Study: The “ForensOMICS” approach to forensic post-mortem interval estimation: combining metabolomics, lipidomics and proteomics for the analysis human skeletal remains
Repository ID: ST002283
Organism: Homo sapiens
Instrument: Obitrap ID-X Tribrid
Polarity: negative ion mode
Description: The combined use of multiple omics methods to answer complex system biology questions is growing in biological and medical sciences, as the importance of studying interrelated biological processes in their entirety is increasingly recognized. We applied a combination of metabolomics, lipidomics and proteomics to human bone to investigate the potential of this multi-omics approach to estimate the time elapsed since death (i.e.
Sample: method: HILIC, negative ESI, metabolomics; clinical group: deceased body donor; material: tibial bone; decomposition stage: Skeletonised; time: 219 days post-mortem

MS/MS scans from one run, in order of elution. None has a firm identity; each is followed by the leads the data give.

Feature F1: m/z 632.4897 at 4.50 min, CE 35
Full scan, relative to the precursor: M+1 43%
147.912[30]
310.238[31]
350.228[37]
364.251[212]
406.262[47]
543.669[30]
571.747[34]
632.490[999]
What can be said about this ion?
C35H70NO6S-; most likely C35H71NO6S as [M-H]-. No structure assigned. This scan alone may not settle the call.
Ranked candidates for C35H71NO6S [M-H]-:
- CC(C)CCCCCCCCCCCCC(O)C(CS(=O)(=O)O)NC(=O)CC(O)CCCCCCCCCCCC(C)C (in silico) (0.14)
- other (0.86)
Peaks:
- m/z 632.490 C35H70NO6S- (precursor)
- m/z 406.262 C20H40NO5S-
- m/z 364.251 C18H38NO4S-
- m/z 310.238 C18H32NO3-

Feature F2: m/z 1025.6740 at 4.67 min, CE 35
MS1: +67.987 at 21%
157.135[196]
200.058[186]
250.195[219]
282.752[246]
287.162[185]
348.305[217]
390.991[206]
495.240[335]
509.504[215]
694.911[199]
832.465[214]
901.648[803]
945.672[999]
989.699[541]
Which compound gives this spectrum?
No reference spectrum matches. No formula scored well. Neutral losses: HCl to 989.699.

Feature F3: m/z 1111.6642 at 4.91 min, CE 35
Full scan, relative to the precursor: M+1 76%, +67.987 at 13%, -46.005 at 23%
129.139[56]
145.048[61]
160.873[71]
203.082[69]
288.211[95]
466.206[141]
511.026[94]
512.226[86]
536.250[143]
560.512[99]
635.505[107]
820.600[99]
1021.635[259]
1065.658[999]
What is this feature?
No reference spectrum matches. No formula scored well. Neutral losses: CH2O2 to 1065.658.

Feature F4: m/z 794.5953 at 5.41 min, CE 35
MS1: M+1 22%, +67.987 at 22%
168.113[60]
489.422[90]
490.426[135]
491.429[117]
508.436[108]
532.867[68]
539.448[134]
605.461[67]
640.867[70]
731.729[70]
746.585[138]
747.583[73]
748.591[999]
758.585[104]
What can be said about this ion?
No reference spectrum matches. No formula scored well. Neutral losses: CH2O2 to 748.591, CH4S to 746.585.

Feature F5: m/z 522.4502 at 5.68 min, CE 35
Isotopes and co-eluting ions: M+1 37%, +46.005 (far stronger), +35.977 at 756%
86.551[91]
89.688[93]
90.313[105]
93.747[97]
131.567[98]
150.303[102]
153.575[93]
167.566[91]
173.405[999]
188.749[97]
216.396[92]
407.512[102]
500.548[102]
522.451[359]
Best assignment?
The ion is C32H60NO4-. This ion alone may not settle the call. Much of the strong signal is not assigned to this ion.

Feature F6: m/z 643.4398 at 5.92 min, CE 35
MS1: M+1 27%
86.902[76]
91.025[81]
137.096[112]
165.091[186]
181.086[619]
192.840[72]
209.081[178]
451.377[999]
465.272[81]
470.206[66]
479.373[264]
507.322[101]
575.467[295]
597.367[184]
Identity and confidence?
Best ion formula, uncertain: C35H63O10-.
Peaks:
- m/z 479.373 C29H51O5-
- m/z 465.272 C22H41O10-
- m/z 451.377 C28H51O4-
- m/z 209.081 C11H13O4-
- m/z 181.086 C10H13O3-
- m/z 165.091 C10H13O2-
- m/z 137.096 C9H13O-

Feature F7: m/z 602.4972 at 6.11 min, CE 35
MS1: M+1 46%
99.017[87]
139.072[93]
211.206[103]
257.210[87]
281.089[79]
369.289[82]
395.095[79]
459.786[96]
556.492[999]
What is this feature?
Best ion formula, uncertain: C34H68NO7-.
Peaks:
- m/z 556.492 C33H66NO5- (loss of CH2O2)
- m/z 257.210 C15H29O3-
- m/z 211.206 C14H27O-

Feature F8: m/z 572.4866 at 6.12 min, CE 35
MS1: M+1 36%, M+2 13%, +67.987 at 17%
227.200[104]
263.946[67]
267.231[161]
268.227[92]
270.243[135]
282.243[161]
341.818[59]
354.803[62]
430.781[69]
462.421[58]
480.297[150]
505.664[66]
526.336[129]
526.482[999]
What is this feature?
The ion is C33H66NO6-. This scan alone may not settle the call.
Peaks:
- m/z 526.482 C32H64NO4- (loss of CH2O2)
- m/z 282.243 C17H32NO2-
- m/z 270.243 C16H32NO2-
- m/z 268.227 C16H30NO2-
- m/z 267.231 C17H31O2-
- m/z 227.200 C14H27O2-
